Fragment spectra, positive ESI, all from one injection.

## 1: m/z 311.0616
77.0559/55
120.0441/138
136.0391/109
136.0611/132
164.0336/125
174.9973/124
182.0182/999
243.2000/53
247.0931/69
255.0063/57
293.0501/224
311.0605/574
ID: Neutral losses: H2O to 293.0501. Ranked ion formulas (unconfirmed): C14H16ClN2O2S+ 0.83; C13H16N2O3PS+ 0.16. Top candidate: [M+H]+ of C14H15ClN2O2S. Assuming C14H16ClN2O2S+: fragment formulas: 293.0501 C14H14ClN2OS+, 174.9973 C7H8ClOS+, 136.0391 C7H6NO2+, 120.0441 C7H6NO+. Retention 91 s.

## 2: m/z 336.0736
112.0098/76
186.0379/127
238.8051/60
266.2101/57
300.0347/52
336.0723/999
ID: [M+Na]+ of C11H15N5O4S; best candidate, uncertain: 5'-Deoxy-5'-(methylsulfinyl)adenosine, C[S+]([O-])CC1OC(n2cnc3c(N)ncnc32)C(O)C1O. Likely class: 5'-deoxyribonucleosides. This ion alone may not settle the call. Retention 89 s.
Peak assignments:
- m/z 336.0723 C11H15N5NaO4S+ precursor
- m/z 186.0379 C6H5N5NaO+
- m/z 112.0098 C4H4N2S+•

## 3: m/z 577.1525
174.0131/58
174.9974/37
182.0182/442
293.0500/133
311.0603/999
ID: Not annotated. Retention 92 s.

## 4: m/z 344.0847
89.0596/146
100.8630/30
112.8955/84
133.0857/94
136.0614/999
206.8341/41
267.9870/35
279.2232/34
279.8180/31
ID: Low-mass fragments fit 136.0614 C5H6N5+, 133.0857 C6H13O3+, 89.0596 C4H9O2+. Often a marker: 136.0614 (protonated adenine); isomers are possible. Ranked ion formulas (unconfirmed): C12H18N5O3S2+ 0.13. Retention 38 s.

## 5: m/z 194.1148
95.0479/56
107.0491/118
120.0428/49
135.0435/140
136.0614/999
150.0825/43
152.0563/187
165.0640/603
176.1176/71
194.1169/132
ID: Low-mass fragments fit 136.0614 C5H6N5+. Often a marker: 136.0614 (protonated adenine); isomers are possible. Retention 64 s.

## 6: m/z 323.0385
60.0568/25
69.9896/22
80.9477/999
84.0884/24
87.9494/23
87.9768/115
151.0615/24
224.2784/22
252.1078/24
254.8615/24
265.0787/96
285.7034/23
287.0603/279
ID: Reads as inorganic or metal-containing ion. Retention 47 s.

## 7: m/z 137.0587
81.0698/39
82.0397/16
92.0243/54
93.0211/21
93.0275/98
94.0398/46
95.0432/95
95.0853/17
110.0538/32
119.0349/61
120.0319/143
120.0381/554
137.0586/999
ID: Neutral losses: NH3 to 120.0319. Low-mass fragments fit 94.0398 C4H4N3+, 92.0243 C4H2N3+, 81.0698 C6H9+. Retention 60 s.

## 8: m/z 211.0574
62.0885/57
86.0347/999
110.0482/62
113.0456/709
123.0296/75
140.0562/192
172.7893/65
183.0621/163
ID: Neutral losses: CO to 183.0621. Retention 89 s.

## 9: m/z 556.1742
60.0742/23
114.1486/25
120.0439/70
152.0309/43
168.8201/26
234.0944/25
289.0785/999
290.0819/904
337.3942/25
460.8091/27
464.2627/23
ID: Best ion formula, uncertain: C27H30N3O8S+. Retention 92 s.
Peak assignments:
- m/z 290.0819 C12H18O6S+•
- m/z 289.0785 C18H13N2S+
- m/z 120.0439 C7H6NO+
Candidates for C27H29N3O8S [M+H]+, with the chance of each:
- COCCCN1C(=O)C(=O)C(=C(O)c2ccc(S(=O)(=O)N3CCOCC3)cc2)C12C(=O)N(C)c1ccccc12 (0.18)
- not listed (0.82)

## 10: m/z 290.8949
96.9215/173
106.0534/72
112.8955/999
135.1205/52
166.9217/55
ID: Reads as inorganic or metal-containing ion. Retention 70 s.

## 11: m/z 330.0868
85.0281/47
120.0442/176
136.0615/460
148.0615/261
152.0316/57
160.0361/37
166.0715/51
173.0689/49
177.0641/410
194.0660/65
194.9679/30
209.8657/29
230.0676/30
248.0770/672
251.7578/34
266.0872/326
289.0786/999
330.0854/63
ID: Low-mass fragments fit 148.0615 C6H6N5+, 136.0615 C5H6N5+. Often a marker: 136.0615 (protonated adenine); isomers are possible. Retention 91 s.

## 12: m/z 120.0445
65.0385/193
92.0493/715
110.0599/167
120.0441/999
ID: Ion C7H6NO+, likely [M+H]+ of C7H5NO; structure open. Retention 89 s.
Peak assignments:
- m/z 120.0441 C7H6NO+ precursor
- m/z 92.0493 C6H6N+ (CO lost)
- m/z 65.0385 C5H5+ (C2HNO lost)
Candidates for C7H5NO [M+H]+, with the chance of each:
- Anthranil, c1ccc2nocc2c1 (0.14)
- 2-Hydroxybenzonitrile, N#Cc1ccccc1O (0.05)
- 4-Hydroxybenzonitrile, N#Cc1ccc(O)cc1 (0.04)
- 1H-cyclopenta[c]pyrrol-4-one, O=C1C=CC2=C1C=NC2 (0.04)
- Benzisoxazole, c1ccc2oncc2c1 (0.03)
- not listed (0.70)

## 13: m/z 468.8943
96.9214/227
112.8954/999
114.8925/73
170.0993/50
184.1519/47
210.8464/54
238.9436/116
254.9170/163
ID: Reads as inorganic or metal-containing ion. Retention 72 s.

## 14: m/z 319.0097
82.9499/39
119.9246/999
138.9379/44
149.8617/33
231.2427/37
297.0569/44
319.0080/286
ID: Reads as inorganic or metal-containing ion. Retention 47 s.

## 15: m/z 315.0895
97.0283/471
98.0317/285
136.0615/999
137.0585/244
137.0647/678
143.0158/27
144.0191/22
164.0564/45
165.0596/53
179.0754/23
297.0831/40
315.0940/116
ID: Low-mass fragments fit 97.0283 C5H5O2+. Retention 92 s.

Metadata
Mass spectrometer: Thermo Fusion
Sample metadata: material: metabolite standards; method: positive ion mode; run type: standard
Dataset: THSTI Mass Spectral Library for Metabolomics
Tags: metabolomics, standards
